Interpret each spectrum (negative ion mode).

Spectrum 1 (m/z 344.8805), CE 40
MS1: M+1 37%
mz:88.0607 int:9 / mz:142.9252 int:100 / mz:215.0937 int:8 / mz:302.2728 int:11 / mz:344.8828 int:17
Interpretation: Reads as inorganic or metal-containing ion. This scan alone may not settle the call. Elutes at 11.8 min.

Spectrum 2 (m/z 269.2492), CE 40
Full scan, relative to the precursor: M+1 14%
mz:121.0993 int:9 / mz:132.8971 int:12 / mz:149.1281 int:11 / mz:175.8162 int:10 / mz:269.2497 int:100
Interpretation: Ion formula C17H33O2-; adduct and structure open. Elutes at 11.8 min.

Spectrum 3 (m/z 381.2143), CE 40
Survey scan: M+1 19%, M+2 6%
mz:59.0140 int:100 = C2H3O2- / mz:302.2957 int:6 / mz:303.1823 int:5 = C15H27O6- / mz:321.1923 int:13 = C15H29O7-
Interpretation: Best ion formula, uncertain: C17H33O9-. This scan alone may not settle the call. Elutes at 11.9 min.

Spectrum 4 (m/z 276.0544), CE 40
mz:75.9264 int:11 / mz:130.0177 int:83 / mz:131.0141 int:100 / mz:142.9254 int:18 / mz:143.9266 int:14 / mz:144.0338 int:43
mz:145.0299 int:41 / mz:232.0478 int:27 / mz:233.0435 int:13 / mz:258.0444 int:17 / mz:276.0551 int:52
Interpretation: Tentative formulas, best first: C13H11ClN3O2-, score 0.15. Neutral losses: H2O to 258.0444. Elutes at 11.9 min.

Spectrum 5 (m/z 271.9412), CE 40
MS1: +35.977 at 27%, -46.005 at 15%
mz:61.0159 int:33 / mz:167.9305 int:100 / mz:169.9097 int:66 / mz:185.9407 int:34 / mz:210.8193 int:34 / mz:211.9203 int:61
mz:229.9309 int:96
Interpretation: Reads as inorganic or metal-containing ion. Elutes at 11.9 min.

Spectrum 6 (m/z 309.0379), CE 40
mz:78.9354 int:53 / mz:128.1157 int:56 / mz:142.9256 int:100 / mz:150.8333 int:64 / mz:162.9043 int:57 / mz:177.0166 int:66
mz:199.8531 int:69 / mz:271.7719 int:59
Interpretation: Reads as inorganic or metal-containing ion. The spectrum may be mixed. Elutes at 11.9 min.

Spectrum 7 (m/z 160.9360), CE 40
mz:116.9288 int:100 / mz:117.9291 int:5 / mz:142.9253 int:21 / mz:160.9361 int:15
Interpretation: Reads as inorganic or metal-containing ion. Elutes at 11.9 min.

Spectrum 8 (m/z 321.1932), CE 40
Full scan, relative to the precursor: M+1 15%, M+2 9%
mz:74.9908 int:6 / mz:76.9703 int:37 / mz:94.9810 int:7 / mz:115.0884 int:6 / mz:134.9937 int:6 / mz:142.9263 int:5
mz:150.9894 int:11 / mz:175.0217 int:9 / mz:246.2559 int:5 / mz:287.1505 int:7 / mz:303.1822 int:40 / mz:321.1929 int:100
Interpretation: Neutral losses: H2O to 303.1822. Elutes at 11.9 min.

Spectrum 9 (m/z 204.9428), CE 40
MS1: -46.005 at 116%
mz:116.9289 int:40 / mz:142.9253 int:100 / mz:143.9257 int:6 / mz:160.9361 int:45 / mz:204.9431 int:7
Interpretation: Reads as inorganic or metal-containing ion. Elutes at 11.9 min.

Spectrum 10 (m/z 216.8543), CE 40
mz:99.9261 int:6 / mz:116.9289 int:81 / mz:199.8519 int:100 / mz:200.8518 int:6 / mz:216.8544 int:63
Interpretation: Reads as inorganic or metal-containing ion. Elutes at 11.9 min.

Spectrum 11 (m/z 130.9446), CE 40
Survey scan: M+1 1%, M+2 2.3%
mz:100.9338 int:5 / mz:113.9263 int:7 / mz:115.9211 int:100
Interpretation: Reads as inorganic or metal-containing ion. Elutes at 11.9 min.

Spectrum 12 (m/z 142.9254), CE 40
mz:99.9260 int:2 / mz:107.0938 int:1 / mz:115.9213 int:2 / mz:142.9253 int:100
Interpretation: Best ion formula, uncertain: C3BrN2-. This scan alone may not settle the call. Elutes at 11.9 min.

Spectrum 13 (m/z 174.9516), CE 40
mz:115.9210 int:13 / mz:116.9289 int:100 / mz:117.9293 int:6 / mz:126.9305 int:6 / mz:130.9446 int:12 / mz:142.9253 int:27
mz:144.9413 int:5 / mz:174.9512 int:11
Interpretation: Reads as inorganic or metal-containing ion. Elutes at 11.9 min.

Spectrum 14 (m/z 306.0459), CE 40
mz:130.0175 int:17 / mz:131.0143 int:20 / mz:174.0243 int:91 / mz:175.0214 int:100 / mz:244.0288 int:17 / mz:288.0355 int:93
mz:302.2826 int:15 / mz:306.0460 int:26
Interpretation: Tentative formulas, best first: C14H10ClFN3O2-, score 0.43. Neutral losses: H2O to 288.0355. Elutes at 11.9 min.

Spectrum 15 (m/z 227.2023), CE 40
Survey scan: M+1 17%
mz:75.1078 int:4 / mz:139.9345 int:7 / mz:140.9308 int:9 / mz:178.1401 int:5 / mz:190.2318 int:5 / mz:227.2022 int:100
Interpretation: Best ion formula, uncertain: C14H27O2-. Elutes at 11.9 min.

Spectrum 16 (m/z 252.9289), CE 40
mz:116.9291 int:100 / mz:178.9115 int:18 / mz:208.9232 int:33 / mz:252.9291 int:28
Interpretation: Reads as inorganic or metal-containing ion. The spectrum may be mixed. Elutes at 12.0 min.

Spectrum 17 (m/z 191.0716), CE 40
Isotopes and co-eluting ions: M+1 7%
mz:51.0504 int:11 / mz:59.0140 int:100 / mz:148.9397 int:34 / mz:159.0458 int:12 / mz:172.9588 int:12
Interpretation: Neutral losses: CH4O to 159.0458. Elutes at 12.0 min.

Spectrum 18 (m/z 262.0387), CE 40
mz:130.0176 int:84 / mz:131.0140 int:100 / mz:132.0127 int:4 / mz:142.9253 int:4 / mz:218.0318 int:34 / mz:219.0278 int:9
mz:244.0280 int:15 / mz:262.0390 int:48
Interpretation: Reads as metal adduct ion. Elutes at 12.0 min.

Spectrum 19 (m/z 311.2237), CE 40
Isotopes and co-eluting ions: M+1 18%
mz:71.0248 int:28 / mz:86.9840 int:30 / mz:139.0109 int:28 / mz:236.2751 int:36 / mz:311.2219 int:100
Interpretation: Best ion formula, uncertain: C18H31O4-. Elutes at 12.0 min.

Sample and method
Organism or sample type: Mus musculus
Instrument: Thermo Q Exactive HF hybrid Orbitrap
Sample metadata: material: anterior cingulate cortex; genotype: wild type; strain: FVB129 (wild-type control for FMR1); chromatography: Reversed phase; Thermo Hypersil GOLD aQ (100 x 2.1mm,1.9um); sample source: Anterior Cingulate Cortex; treatment: WT
Study: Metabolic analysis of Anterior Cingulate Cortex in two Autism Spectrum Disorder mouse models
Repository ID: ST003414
